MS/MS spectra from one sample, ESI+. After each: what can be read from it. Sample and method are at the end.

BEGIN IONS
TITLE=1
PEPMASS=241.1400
113.0595 37 C6H9O2+
123.1165 26 C9H15+
138.1272 19
140.1431 17
187.1112 15 C13H15O+
195.1374 20 C12H19O2+
205.1217 94 C13H17O2+
209.1266 15
223.1327 100 C13H19O3+
226.1615 16
END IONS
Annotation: Likely formula C13H20O4 ([M+H]+, ion C13H21O4+). Confidence 0.75. Retention 5.2 min.

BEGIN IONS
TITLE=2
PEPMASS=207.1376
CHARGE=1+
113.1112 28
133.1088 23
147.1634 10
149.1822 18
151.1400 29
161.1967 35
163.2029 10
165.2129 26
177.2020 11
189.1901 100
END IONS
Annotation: The ion is C13H19O2+. This scan alone may not settle the call. Some main peaks are unassigned, so the spectrum may be mixed. Retention 5.3 min.

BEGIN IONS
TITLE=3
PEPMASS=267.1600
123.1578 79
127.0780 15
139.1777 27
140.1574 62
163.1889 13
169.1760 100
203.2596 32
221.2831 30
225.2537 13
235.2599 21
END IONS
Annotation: The ion is C15H23O4+. This scan alone may not settle the call. Some main peaks are unassigned, so the spectrum may be mixed. Retention 5.4 min.

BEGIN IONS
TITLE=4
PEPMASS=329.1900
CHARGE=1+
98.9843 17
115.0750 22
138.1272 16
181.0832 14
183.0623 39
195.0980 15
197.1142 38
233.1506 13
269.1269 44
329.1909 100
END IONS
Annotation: Small ions: 138.1272 C9H16N+. Retention 5.4 min.

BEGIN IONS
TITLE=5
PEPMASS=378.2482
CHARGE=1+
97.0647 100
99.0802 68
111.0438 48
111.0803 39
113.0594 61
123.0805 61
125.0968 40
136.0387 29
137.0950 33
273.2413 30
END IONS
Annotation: Tentative formulas, best first: C18H36NO7+, score 0.47. Small ions: 125.0968 C8H13O+. Retention 5.4 min.

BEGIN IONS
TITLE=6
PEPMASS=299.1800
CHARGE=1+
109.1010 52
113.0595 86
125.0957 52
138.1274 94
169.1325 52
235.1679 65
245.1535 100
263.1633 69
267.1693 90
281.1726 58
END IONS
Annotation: Small ions: 138.1274 C9H16N+, 109.1010 C8H13+. Retention 5.4 min.

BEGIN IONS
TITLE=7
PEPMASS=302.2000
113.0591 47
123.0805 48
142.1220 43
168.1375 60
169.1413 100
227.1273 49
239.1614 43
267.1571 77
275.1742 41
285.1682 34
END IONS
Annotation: No annotation. Retention 5.4 min.

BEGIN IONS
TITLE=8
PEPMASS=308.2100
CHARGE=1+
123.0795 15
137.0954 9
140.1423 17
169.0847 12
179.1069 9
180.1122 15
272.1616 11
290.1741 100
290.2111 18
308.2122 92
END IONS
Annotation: Small ions: 140.1423 C9H18N+. Retention 5.5 min.

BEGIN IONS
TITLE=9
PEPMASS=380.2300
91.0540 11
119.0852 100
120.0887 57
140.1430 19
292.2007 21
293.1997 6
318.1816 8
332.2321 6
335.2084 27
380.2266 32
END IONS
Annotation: Mass differences fit CH3NO to 335.2084. Small ions: 140.1430 C9H18N+, 119.0852 C9H11+, 91.0540 C7H7+. Retention 5.5 min.

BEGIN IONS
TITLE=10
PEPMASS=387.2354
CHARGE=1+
139.0724 10 C6H12NaO2+
181.0831 5 C8H14NaO3+
183.0621 5 C7H12NaO4+
195.0982 5 C9H16NaO3+
197.1142 25 C9H18NaO3+
255.1559 47 C12H24NaO4+
269.1712 8 C13H26NaO4+
313.1976 31 C15H30NaO5+
327.2129 32 C16H32NaO5+
387.2335 100 C18H36NaO7+ (precursor)
END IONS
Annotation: Likely formula C18H36O7 ([M+Na]+, ion C18H36NaO7+). Confidence 0.71. Retention 5.5 min.

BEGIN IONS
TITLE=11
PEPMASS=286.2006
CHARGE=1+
101.0595 29 C5H9O2+
113.0595 100 C6H9O2+
123.0802 60 C8H11O+
137.0956 18 C9H13O+
140.1065 83 C8H14NO+
140.1432 25 C9H18N+
141.0541 51 C7H9O3+
169.1218 23 C10H17O2+
240.1667 51
268.1604 26
END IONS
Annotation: Best ion formula, uncertain: C15H28NO4+. This scan alone may not settle the call. Confidence 0.78. Retention 5.5 min.

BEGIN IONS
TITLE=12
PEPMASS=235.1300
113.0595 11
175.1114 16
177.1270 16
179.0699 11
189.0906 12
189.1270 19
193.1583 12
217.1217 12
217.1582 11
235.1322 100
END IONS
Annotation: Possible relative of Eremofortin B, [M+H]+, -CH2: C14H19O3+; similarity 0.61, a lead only. Retention 5.5 min.

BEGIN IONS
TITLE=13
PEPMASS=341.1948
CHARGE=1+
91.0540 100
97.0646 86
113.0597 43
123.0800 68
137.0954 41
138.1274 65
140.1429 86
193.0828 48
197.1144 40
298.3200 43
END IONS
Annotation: Small ions: 140.1429 C9H18N+, 138.1274 C9H16N+, 91.0540 C7H7+. Retention 5.5 min.

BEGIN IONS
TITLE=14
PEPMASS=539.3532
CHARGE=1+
95.0855 21 C7H11+
97.0647 39 C6H9O+
99.0438 42 C5H7O2+
101.0595 21 C5H9O2+
121.1007 19 C9H13+
123.0800 100 C8H11O+
137.0957 19 C9H13O+
157.0850 18 C8H13O3+
181.1214 63 C11H17O2+
215.1274 45 C11H19O4+
END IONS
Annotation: Best ion formula, uncertain: C28H52NaO8+. This scan alone may not settle the call. Confidence 0.78. Retention 5.6 min.

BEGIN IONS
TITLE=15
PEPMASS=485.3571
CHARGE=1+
102.0912 32 C5H12NO+
103.0945 1
123.1165 3 C9H15+
128.1067 2 C7H14NO+
184.1690 5 C11H22NO+ (*C1CC(C)(C)N(CCO)C(C)(C)C1)
302.1955 13 C15H28NO5+ (*OC(=O)CCC(=O)OC1CC(C)(C)N(CCO)C(C)(C)C1)
303.1991 2
424.3047 2 C24H42NO5+
485.3570 100 C26H49N2O6+ (precursor)
END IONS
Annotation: [M+H]+ of C26H48N2O6, probably CC1(C)CC(OC(=O)CCC(=O)OC2CC(C)(C)N(CCO)C(C)(C)C2)CC(C)(C)N1CCO. Confidence 0.71. Retention 5.6 min.
Possible structures for C26H48N2O6 [M+H]+ (probability): CC1(C)CC(OC(=O)CCC(=O)OC2CC(C)(C)N(CCO)C(C)(C)C2)CC(C)(C)N1CCO 71% | CCON1C(C)(C)CC(OC(=O)CCC(=O)OC2CC(C)(C)N(OCC)C(C)(C)C2)CC1(C)C 4% | other 25%

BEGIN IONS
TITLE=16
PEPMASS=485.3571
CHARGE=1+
184.2060 13 C12H26N+
302.2932 100
303.3069 20
424.4245 12
425.4283 4
END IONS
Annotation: Tentatively CC1(C)CC(OC(=O)CCC(=O)OC2CC(C)(C)N(CCO)C(C)(C)C2)CC(C)(C)N1CCO (C26H48N2O6, [M+H]+). This scan alone may not settle the call. Confidence 0.67. Retention 5.6 min.
Possible structures for C26H48N2O6 [M+H]+ (probability): CC1(C)CC(OC(=O)CCC(=O)OC2CC(C)(C)N(CCO)C(C)(C)C2)CC(C)(C)N1CCO 67% | CCON1C(C)(C)CC(OC(=O)CCC(=O)OC2CC(C)(C)N(OCC)C(C)(C)C2)CC1(C)C 4% | other 29%

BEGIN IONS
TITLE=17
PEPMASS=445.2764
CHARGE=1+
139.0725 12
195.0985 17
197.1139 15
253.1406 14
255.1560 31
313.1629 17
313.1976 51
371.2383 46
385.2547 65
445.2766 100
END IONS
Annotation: Mass differences fit C2H4O2 to 385.2547. Retention 5.6 min.

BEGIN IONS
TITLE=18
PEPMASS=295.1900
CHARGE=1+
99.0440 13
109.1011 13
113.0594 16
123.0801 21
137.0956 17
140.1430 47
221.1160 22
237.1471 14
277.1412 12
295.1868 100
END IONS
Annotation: Small ions: 140.1430 C9H18N+, 109.1011 C8H13+. Retention 5.6 min.

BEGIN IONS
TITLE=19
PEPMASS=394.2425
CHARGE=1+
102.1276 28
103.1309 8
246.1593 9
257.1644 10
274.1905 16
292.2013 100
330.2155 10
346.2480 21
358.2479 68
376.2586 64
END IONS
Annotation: Small ions: 102.1276 C6H16N+. Retention 5.6 min.

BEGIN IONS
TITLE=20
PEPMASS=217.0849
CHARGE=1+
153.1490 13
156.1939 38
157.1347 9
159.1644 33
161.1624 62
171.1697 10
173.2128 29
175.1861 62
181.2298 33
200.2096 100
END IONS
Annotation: The ion is C13H13O3+. This scan alone may not settle the call. Some main peaks are unassigned, so the spectrum may be mixed. Retention 5.7 min.

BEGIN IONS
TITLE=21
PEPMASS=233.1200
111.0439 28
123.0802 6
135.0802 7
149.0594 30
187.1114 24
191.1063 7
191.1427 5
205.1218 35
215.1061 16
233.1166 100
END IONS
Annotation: Not annotated. Retention 5.7 min.

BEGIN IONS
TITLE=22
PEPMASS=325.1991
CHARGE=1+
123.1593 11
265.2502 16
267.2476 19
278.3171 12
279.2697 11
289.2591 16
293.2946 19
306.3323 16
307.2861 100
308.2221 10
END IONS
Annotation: The ion is C18H29O5+. This scan alone may not settle the call. Some main peaks are unassigned, so the spectrum may be mixed. Retention 5.7 min.

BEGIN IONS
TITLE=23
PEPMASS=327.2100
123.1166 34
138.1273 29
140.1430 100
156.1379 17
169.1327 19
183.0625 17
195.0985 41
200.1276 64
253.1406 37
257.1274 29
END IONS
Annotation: Small ions: 140.1430 C9H18N+, 138.1273 C9H16N+, 123.1166 C9H15+. Retention 5.7 min.

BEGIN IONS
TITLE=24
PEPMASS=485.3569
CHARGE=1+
102.0913 22 C5H12NO+
123.1166 1 C9H15+
128.1066 1 C7H14NO+
184.1693 4 C11H22NO+ (*C1CC(C)(C)N(CCO)C(C)(C)C1)
195.0984 1
253.1407 1
302.1958 10 C15H28NO5+ (*OC(=O)CCC(=O)OC1CC(C)(C)N(CCO)C(C)(C)C1)
353.1932 1
485.3575 100 C26H49N2O6+ (precursor)
END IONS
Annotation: [M+H]+ of C26H48N2O6, probably CC1(C)CC(OC(=O)CCC(=O)OC2CC(C)(C)N(CCO)C(C)(C)C2)CC(C)(C)N1CCO. Confidence 0.71. Retention 5.8 min.
Possible structures for C26H48N2O6 [M+H]+ (probability): CC1(C)CC(OC(=O)CCC(=O)OC2CC(C)(C)N(CCO)C(C)(C)C2)CC(C)(C)N1CCO 71% | CCON1C(C)(C)CC(OC(=O)CCC(=O)OC2CC(C)(C)N(OCC)C(C)(C)C2)CC1(C)C 4% | other 25%

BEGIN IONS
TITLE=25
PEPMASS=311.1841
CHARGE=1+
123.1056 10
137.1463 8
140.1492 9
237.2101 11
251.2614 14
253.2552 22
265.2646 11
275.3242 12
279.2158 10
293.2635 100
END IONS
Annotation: Best ion formula, uncertain: C17H27O5+. This scan alone may not settle the call. Some main peaks are unassigned, so the spectrum may be mixed. Retention 5.8 min.

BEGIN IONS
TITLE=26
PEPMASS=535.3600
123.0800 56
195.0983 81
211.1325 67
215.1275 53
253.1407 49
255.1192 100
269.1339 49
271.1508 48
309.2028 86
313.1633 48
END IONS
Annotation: No confident match or formula. Retention 5.8 min.

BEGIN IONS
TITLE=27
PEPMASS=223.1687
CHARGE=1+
123.0802 29 C8H11O+
147.1164 31 C11H15+
149.0957 29 C10H13O+
163.1114 25 C11H15O+
165.1271 53 C11H17O+
177.1271 32 C12H17O+
205.0856 23
205.1222 26
205.1417 55
223.1675 100 C14H23O2+ (precursor)
END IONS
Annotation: Best ion formula, uncertain: C14H23O2+. Confidence 0.77. Retention 5.8 min.

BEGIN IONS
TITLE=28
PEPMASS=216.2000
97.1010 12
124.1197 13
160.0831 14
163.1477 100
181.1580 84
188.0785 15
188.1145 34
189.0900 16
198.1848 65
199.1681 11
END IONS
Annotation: No annotation. Retention 5.9 min.

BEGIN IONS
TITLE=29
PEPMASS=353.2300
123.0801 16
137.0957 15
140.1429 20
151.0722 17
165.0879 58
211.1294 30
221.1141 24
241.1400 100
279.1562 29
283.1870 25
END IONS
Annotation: Small ions: 140.1429 C9H18N+. Retention 5.9 min.

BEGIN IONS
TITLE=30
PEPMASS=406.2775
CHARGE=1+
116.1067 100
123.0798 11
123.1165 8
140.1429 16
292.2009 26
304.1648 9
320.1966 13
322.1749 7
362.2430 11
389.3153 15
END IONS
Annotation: Tentative formulas, best first: C20H40NO7+, score 0.32. Small ions: 140.1429 C9H18N+, 123.1165 C9H15+. Retention 5.9 min.

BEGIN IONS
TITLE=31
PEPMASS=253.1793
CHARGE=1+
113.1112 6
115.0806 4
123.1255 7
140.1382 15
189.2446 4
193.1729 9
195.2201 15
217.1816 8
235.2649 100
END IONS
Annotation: The ion is C15H25O3+. This scan alone may not settle the call. Some main peaks are unassigned, so the spectrum may be mixed. Retention 5.9 min.

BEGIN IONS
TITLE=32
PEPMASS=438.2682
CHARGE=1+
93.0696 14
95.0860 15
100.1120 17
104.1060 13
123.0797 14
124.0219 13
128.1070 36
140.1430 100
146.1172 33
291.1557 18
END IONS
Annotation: Small ions: 140.1430 C9H18N+, 104.1060 C5H14NO+, 100.1120 C6H14N+, 95.0860 C7H11+, 93.0696 C7H9+. Retention 6.0 min.

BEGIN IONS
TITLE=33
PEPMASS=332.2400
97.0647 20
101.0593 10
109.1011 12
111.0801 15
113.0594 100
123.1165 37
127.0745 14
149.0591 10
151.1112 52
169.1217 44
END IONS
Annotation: Tentative formulas, best first: C17H34NO5+, score 0.15. Small ions: 123.1165 C9H15+, 109.1011 C8H13+. Retention 6.0 min.

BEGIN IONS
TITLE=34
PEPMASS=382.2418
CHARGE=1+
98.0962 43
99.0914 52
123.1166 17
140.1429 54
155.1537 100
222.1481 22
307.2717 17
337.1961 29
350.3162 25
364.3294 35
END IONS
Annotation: Small ions: 155.1537 C9H19N2+, 140.1429 C9H18N+, 123.1166 C9H15+, 99.0914 C5H11N2+, 98.0962 C6H12N+. Retention 6.0 min.

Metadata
Source: Homo sapiens
MS platform: LTQ Orbitrap Velos
Study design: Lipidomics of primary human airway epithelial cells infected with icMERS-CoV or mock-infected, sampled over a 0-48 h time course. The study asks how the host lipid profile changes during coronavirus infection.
Sample: method: lipidomics LC-MS/MS positive mode, HSS T3 column, LTQ Orbitrap Velos; treatment: mock infection; time: 0 h; material: primary human airway epithelial cells
Title: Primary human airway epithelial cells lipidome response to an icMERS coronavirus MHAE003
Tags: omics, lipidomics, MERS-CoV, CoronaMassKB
